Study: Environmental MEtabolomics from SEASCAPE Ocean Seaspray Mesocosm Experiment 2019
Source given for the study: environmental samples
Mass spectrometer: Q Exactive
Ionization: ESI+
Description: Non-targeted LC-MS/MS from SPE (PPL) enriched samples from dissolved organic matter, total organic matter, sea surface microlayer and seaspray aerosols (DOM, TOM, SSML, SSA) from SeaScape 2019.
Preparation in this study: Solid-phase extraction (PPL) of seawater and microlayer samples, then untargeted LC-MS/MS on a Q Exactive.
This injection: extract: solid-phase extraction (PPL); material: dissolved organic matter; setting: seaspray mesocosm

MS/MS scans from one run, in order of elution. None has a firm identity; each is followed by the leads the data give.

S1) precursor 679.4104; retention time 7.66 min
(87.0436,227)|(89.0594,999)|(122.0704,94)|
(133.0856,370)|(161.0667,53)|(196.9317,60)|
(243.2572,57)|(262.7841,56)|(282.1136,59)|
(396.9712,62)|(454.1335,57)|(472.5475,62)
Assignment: Tentatively HO-PEG15-OH, OCCOCCOCCOCCOCCOCCOCCOCCOCCOCCOCCOCCOCCOCCOCCO (C30H62O16, [M+H]+). A better scan would help confirm this. Estimated probability 0.57.
Chance of each structure for C30H62O16 [M+H]+: 57% HO-PEG15-OH, OCCOCCOCCOCCOCCOCCOCCOCCOCCOCCOCCOCCOCCOCCOCCO; 43% something else
Assigned peaks: 87.0436 C4H7O2+; 89.0594 C4H9O2+; 133.0856 C6H13O3+

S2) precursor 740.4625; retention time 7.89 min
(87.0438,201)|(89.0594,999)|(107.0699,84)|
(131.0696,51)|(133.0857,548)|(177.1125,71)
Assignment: [M+NH4]+ of C32H66O17, probably HO-PEG16-OH, OCCOCCOCCOCCOCCOCCOCCOCCOCCOCCOCCOCCOCCOCCOCCOCCO. Estimated probability 0.83.
Chance of each structure for C32H66O17 [M+NH4]+: 83% HO-PEG16-OH, OCCOCCOCCOCCOCCOCCOCCOCCOCCOCCOCCOCCOCCOCCOCCOCCO; 17% something else
Assigned peaks: 87.0438 C4H7O2+; 89.0594 C4H9O2+ from *CCOCCO; 107.0699 C4H11O3+ from *OCCOCCO; 131.0696 C6H11O3+; 133.0857 C6H13O3+ from *CCOCCOCCO; 177.1125 C8H17O4+ from *CCOCCOCCOCCO

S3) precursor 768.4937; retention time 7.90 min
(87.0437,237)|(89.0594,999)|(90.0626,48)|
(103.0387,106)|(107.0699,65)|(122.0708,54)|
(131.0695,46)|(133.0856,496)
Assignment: C34H74NO17+; most likely C34H70O17 as [M+NH4]+. No structure assigned. Likely class: Organooxygen compounds. Estimated probability 0.82.
Chance of each structure for C34H70O17 [M+NH4]+: 14% CCOCCOCCOCCOCCOCCOCCOCCOCCOCCOCCOCCOCCOCCOCCOCCOCCO (in silico); 86% something else
Assigned peaks: 87.0437 C4H7O2+; 89.0594 C4H9O2+; 103.0387 C4H7O3+; 107.0699 C4H11O3+; 131.0695 C6H11O3+; 133.0856 C6H13O3+

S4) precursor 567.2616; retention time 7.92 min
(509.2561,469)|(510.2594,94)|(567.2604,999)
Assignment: Tentatively COC(=O)COCCOCCOCCOCCOCCOCCOCCOCCOCCOCC(=O)O (C23H44O14, [M+Na]+). Estimated probability 0.51.
Chance of each structure for C23H44O14 [M+Na]+: 51% COC(=O)COCCOCCOCCOCCOCCOCCOCCOCCOCCOCC(=O)O; 49% something else
Assigned peaks: 509.2561 C21H42NaO12+ (C2H2O2 lost); 567.2604 C23H44NaO14+ (precursor)

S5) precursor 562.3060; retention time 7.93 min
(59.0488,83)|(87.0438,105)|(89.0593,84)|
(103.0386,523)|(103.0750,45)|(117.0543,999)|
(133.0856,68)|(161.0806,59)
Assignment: Tentatively COC(=O)COCCOCCOCCOCCOCCOCCOCCOCCOCCOCC(=O)O (C23H44O14, [M+NH4]+). Estimated probability 0.63.
Chance of each structure for C23H44O14 [M+NH4]+: 63% COC(=O)COCCOCCOCCOCCOCCOCCOCCOCCOCCOCC(=O)O; 37% something else
Assigned peaks: 59.0488 C3H7O+; 87.0438 C4H7O2+; 89.0593 C4H9O2+; 103.0386 C4H7O3+; 103.0750 C5H11O2+; 117.0543 C5H9O3+; 133.0856 C6H13O3+; 161.0806 C7H13O4+

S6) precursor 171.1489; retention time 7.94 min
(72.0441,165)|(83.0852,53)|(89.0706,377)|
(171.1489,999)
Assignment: C9H19N2O+; most likely C9H18N2O as [M+H]+. No structure assigned. Estimated probability 0.90.
Chance of each structure for C9H18N2O [M+H]+: 28% 3-Cyclohexyl-1,1-dimethylurea, CN(C)C(=O)NC1CCCCC1; 72% something else
Assigned peaks: 72.0441 C3H6NO+ (C6H13N lost); 83.0852 C6H11+ (C3H8N2O lost); 89.0706 C3H9N2O+ (C6H10 lost); 171.1489 C9H19N2O+ (precursor)

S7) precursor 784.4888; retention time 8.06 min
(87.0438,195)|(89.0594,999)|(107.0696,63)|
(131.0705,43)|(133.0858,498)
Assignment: [M+NH4]+ of C34H70O18, probably HO-PEG17-OH, OCCOCCOCCOCCOCCOCCOCCOCCOCCOCCOCCOCCOCCOCCOCCOCCOCCO. Estimated probability 0.86.
Chance of each structure for C34H70O18 [M+NH4]+: 86% HO-PEG17-OH, OCCOCCOCCOCCOCCOCCOCCOCCOCCOCCOCCOCCOCCOCCOCCOCCOCCO; 14% something else
Assigned peaks: 87.0438 C4H7O2+; 89.0594 C4H9O2+ from *CCOCCO; 107.0696 C4H11O3+ from *OCCOCCO; 131.0705 C6H11O3+; 133.0858 C6H13O3+ from *CCOCCOCCO

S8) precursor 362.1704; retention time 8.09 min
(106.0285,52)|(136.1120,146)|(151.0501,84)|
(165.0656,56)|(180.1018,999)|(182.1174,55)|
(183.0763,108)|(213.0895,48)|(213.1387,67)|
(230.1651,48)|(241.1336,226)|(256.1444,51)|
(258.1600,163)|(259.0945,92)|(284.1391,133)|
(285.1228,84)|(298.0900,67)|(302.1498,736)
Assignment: Tentative composition C18H24N3O5+. Estimated probability 0.64.
Assigned peaks: 106.0285 C6H4NO+; 136.1120 C9H14N+; 151.0501 C7H7N2O2+; 165.0656 C8H9N2O2+; 180.1018 C10H14NO2+; 182.1174 C10H16NO2+; 183.0763 C8H11N2O3+; 213.1387 C14H17N2+; 230.1651 C14H20N3+; 241.1336 C15H17N2O+; 256.1444 C15H18N3O+; 258.1600 C15H20N3O+; 284.1391 C16H18N3O2+ (C2H6O3 lost); 285.1228 C16H17N2O3+ (C2H7NO2 lost); 302.1498 C16H20N3O3+ (C2H4O2 lost)

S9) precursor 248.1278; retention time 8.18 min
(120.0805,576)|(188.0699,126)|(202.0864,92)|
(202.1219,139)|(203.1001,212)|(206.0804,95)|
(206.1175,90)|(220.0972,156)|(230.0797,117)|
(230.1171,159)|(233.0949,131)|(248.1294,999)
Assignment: C14H18NO3+; most likely C14H17NO3 as [M+H]+. No structure assigned. Estimated probability 0.80.
Assigned peaks: 120.0805 C8H10N+; 188.0699 C11H10NO2+ (C3H8O lost); 202.0864 C12H12NO2+ (C2H6O lost); 202.1219 C13H16NO+ (CH2O2 lost); 206.0804 C11H12NO3+ (C3H6 lost); 206.1175 C12H16NO2+ (C2H2O lost); 220.0972 C12H14NO3+ (C2H4 lost); 230.1171 C14H16NO2+ (H2O lost); 248.1294 C14H18NO3+ (precursor)

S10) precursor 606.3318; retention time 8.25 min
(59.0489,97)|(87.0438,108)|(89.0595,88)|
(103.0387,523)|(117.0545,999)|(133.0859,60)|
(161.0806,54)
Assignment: [M+NH4]+ of C25H48O15, probably COC(=O)COCCOCCOCCOCCOCCOCCOCCOCCOCCOCCOCC(=O)O. Estimated probability 0.71.
Chance of each structure for C25H48O15 [M+NH4]+: 71% COC(=O)COCCOCCOCCOCCOCCOCCOCCOCCOCCOCCOCC(=O)O; 29% something else
Assigned peaks: 59.0489 C3H7O+; 87.0438 C4H7O2+; 89.0595 C4H9O2+; 103.0387 C4H7O3+; 117.0545 C5H9O3+ from *CCOCC(=O)OC; 133.0859 C6H13O3+; 161.0806 C7H13O4+ from *CCOCCOCC(=O)OC

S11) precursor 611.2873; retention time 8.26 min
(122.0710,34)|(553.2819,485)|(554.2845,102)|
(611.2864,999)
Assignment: Tentatively COC(=O)COCCOCCOCCOCCOCCOCCOCCOCCOCCOCCOCC(=O)O (C25H48O15, [M+Na]+). Likely class: Carboxylic acids and derivatives. This ion alone may not settle the call. Estimated probability 0.66.
Assigned peaks: 553.2819 C23H46NaO13+ (C2H2O2 lost); 611.2864 C25H48NaO15+ (precursor)

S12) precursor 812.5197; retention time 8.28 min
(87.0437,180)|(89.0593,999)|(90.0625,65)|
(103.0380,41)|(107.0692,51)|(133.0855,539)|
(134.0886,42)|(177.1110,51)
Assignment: C36H78NO18+; most likely C36H74O18 as [M+NH4]+. No structure assigned. A better scan would help confirm this. Estimated probability 0.85.
Chance of each structure for C36H74O18 [M+NH4]+: 29% CCC(COCCOCCOCCOCCOCCO)(COCCOCCOCCOCCOCCO)COCCOCCOCCOCCOCCO; 4% CCC(COCCOCCOCCOCCO)(COCCOCCOCCOCCO)COCCOCCOCCOCCOCCOCCOCCO (in silico); 3% CCC(CO)(COCCOCCOCCOCCOCCOCCOCCO)COCCOCCOCCOCCOCCOCCOCCOCCO (in silico); 64% something else
Assigned peaks: 87.0437 C4H7O2+; 89.0593 C4H9O2+; 103.0380 C4H7O3+; 107.0692 C4H11O3+; 133.0855 C6H13O3+; 177.1110 C8H17O4+

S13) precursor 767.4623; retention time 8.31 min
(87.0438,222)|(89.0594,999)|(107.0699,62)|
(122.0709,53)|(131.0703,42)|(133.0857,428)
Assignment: [M+H]+ of C34H70O18, probably HO-PEG17-OH, OCCOCCOCCOCCOCCOCCOCCOCCOCCOCCOCCOCCOCCOCCOCCOCCOCCO. Estimated probability 0.80.
Chance of each structure for C34H70O18 [M+H]+: 80% HO-PEG17-OH, OCCOCCOCCOCCOCCOCCOCCOCCOCCOCCOCCOCCOCCOCCOCCOCCOCCO; 20% something else
Assigned peaks: 87.0438 C4H7O2+; 89.0594 C4H9O2+ from *CCOCCO; 107.0699 C4H11O3+ from *OCCOCCO; 131.0703 C6H11O3+; 133.0857 C6H13O3+ from *CCOCCOCCO

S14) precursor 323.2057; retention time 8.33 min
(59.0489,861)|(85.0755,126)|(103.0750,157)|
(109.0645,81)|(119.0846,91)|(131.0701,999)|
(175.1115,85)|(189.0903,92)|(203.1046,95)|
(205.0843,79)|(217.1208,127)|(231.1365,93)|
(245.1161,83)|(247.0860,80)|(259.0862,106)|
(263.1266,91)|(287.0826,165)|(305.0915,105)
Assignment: C15H31O7+; most likely C15H30O7 as [M+H]+. No structure assigned. Estimated probability 0.82.
Chance of each structure for C15H30O7 [M+H]+: 14% CC(O)COC(C)COC(C)COC(C)COC(C)C(=O)O (in silico); 86% something else
Assigned peaks: 59.0489 C3H7O+; 103.0750 C5H11O2+; 109.0645 C7H9O+; 119.0846 C9H11+; 131.0701 C6H11O3+; 175.1115 C12H15O+

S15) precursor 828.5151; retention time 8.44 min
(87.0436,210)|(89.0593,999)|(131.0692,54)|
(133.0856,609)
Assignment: [M+NH4]+ of C36H74O19, probably OCCOCCOCCOCCOCCOCCOCCOCCOCCOCCOCCOCCOCCOCCOCCOCCOCCOCCO. Estimated probability 0.70.
Chance of each structure for C36H74O19 [M+NH4]+: 70% OCCOCCOCCOCCOCCOCCOCCOCCOCCOCCOCCOCCOCCOCCOCCOCCOCCOCCO; 30% something else
Assigned peaks: 87.0436 C4H7O2+; 89.0593 C4H9O2+ from *CCOCCO; 131.0692 C6H11O3+; 133.0856 C6H13O3+ from *CCOCCOCCO

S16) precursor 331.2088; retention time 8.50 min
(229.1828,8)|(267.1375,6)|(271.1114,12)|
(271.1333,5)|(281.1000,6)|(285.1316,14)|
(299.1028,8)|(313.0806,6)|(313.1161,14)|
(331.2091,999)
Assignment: Composition C15H32NaO6+; not identified further. This ion alone may not settle the call.

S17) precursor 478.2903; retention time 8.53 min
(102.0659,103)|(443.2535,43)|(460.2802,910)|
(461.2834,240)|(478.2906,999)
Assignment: C25H40N3O6+; most likely C25H39N3O6 as [M+H]+. No structure assigned. Estimated probability 0.88.
Assigned peaks: 102.0659 C3H8N3O+; 443.2535 C25H35N2O5+ (H2O + NH3 lost); 460.2802 C25H38N3O5+ (H2O lost); 478.2906 C25H40N3O6+ (precursor)

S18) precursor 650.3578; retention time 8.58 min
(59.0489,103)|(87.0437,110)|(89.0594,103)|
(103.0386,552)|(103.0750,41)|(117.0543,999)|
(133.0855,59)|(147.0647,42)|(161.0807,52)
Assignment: [M+NH4]+ of C27H52O16, probably COC(=O)COCCOCCOCCOCCOCCOCCOCCOCCOCCOCCOCCOCC(=O)O. Likely class: Carboxylic acids and derivatives. Estimated probability 0.71.
Chance of each structure for C27H52O16 [M+NH4]+: 71% COC(=O)COCCOCCOCCOCCOCCOCCOCCOCCOCCOCCOCCOCC(=O)O; 29% something else
Assigned peaks: 59.0489 C3H7O+; 87.0437 C4H7O2+; 89.0594 C4H9O2+; 103.0386 C4H7O3+; 103.0750 C5H11O2+; 117.0543 C5H9O3+ from *CCOCC(=O)OC; 133.0855 C6H13O3+; 147.0647 C6H11O4+; 161.0807 C7H13O4+ from *CCOCCOCC(=O)OC

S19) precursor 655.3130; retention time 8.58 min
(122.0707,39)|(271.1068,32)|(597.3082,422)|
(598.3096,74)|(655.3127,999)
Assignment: Tentatively COC(=O)COCCOCCOCCOCCOCCOCCOCCOCCOCCOCCOCCOCC(=O)O (C27H52O16, [M+Na]+). Likely class: Carboxylic acids and derivatives. This ion alone may not settle the call. Estimated probability 0.65.
Assigned peaks: 597.3082 C25H50NaO14+ (C2H2O2 lost); 655.3127 C27H52NaO16+ (precursor)

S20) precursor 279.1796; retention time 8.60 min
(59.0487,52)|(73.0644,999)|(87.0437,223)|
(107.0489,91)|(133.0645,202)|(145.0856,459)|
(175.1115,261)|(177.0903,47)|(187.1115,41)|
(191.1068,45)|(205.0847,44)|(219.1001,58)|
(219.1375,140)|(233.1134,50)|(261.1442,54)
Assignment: C13H27O6+; most likely C13H26O6 as [M+H]+. No structure assigned. Estimated probability 0.85.
Assigned peaks: 59.0487 C3H7O+; 73.0644 C4H9O+; 87.0437 C4H7O2+; 107.0489 C7H7O+; 133.0645 C9H9O+; 145.0856 C7H13O3+; 175.1115 C12H15O+; 177.0903 C11H13O2+; 191.1068 C12H15O2+ (CH12O4 lost)

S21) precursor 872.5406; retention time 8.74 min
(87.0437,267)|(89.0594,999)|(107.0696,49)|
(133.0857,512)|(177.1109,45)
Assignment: [M+NH4]+ of C38H78O20, probably OCCOCCOCCOCCOCCOCCOCCOCCOCCOCCOCCOCCOCCOCCOCCOCCOCCOCCOCCO. Estimated probability 0.73.
Chance of each structure for C38H78O20 [M+NH4]+: 73% OCCOCCOCCOCCOCCOCCOCCOCCOCCOCCOCCOCCOCCOCCOCCOCCOCCOCCOCCO; 27% something else
Assigned peaks: 87.0437 C4H7O2+; 89.0594 C4H9O2+ from *CCOCCO; 107.0696 C4H11O3+ from *OCCOCCO; 133.0857 C6H13O3+ from *CCOCCOCCO; 177.1109 C8H17O4+ from *CCOCCOCCOCCO

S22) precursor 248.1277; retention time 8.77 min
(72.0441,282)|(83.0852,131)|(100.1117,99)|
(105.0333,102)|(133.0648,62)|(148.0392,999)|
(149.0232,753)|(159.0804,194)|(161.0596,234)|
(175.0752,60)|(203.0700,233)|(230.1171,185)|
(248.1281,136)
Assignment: Tentatively 2-(cyclohexylcarbamoyl)benzoic acid, O=C(O)c1ccccc1C(=O)NC1CCCCC1 (C14H17NO3, [M+H]+). Estimated probability 0.63.
Chance of each structure for C14H17NO3 [M+H]+: 63% 2-(cyclohexylcarbamoyl)benzoic acid, O=C(O)c1ccccc1C(=O)NC1CCCCC1; 37% something else
Assigned peaks: 72.0441 C3H6NO+; 83.0852 C6H11+; 100.1117 C6H14N+; 105.0333 C7H5O+; 133.0648 C9H9O+; 148.0392 C8H6NO2+; 149.0232 C8H5O3+ (C6H13N lost); 159.0804 C11H11O+ (C3H7NO2 lost); 161.0596 C10H9O2+ (C4H9NO lost); 175.0752 C11H11O2+ (C3H7NO lost); 203.0700 C12H11O3+ (C2H7N lost); 230.1171 C14H16NO2+ (H2O lost); 248.1281 C14H18NO3+ (precursor)

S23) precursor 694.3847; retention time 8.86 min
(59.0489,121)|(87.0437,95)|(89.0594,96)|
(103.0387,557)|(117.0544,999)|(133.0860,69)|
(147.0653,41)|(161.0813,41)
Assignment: Tentatively COC(=O)COCCOCCOCCOCCOCCOCCOCCOCCOCCOCCOCCOCCOCC(=O)O (C29H56O17, [M+NH4]+). Estimated probability 0.62.
Chance of each structure for C29H56O17 [M+NH4]+: 62% COC(=O)COCCOCCOCCOCCOCCOCCOCCOCCOCCOCCOCCOCCOCC(=O)O; 38% something else
Assigned peaks: 59.0489 C3H7O+; 87.0437 C4H7O2+; 89.0594 C4H9O2+; 103.0387 C4H7O3+; 117.0544 C5H9O3+; 133.0860 C6H13O3+; 147.0653 C6H11O4+; 161.0813 C7H13O4+

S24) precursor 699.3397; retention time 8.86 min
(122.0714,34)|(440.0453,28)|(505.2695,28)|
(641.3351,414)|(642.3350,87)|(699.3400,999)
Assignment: C29H56NaO17+; most likely C29H56O17 as [M+Na]+. No structure assigned. Likely class: Carboxylic acids and derivatives. A better scan would help confirm this. Estimated probability 0.77.
Chance of each structure for C29H56O17 [M+Na]+: 32% COC(=O)COCCOCCOCCOCCOCCOCCOCCOCCOCCOCCOCCOCCOCC(=O)O; 68% something else

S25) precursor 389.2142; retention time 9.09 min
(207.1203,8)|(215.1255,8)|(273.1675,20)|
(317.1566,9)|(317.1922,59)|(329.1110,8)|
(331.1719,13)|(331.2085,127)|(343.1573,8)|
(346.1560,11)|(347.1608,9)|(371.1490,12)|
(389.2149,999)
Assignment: C17H34NaO8+; most likely C17H34O8 as [M+Na]+. No structure assigned. Estimated probability 0.87.
Chance of each structure for C17H34O8 [M+Na]+: 23% CCCCOCCOCCOCCOCCOCCOCCC(=O)O; 7% CC(O)COC(C)COC(C)COC(C)COC(C)COCC(=O)O (in silico); 70% something else
Assigned peaks: 215.1255 C9H20NaO4+; 273.1675 C12H26NaO5+; 317.1566 C13H26NaO7+ (C4H8O lost); 317.1922 C14H30NaO6+ (C3H4O2 lost); 331.1719 C14H28NaO7+ (C3H6O lost); 331.2085 C15H32NaO6+ (C2H2O2 lost); 389.2149 C17H34NaO8+ (precursor)
